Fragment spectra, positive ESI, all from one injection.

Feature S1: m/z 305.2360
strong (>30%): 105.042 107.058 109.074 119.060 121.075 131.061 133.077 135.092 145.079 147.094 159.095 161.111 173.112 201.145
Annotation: Unassigned. It comes off at 247 s.

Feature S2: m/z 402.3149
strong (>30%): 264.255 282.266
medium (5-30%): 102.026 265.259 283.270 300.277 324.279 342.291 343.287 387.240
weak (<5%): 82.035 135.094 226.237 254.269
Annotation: Precursor loses C2H4O2 to 342.291. Ranked ion formulas (unconfirmed): C24H40N3O2+ (score 0.08, explains 64%). It comes off at 315 s.

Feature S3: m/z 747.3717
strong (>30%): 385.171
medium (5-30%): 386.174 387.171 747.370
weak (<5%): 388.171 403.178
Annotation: Ranked ion formulas (unconfirmed): C32H59O19+ (score 0.09, explains 100%). It comes off at 325 s.

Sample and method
Organism: Cyanobacteria
Mass spectrometer: maXis
Method: C18 reversed phase, ESI, maXis Q-TOF
Project: Cyanobacteria extracts and fractions - LC-MSMS
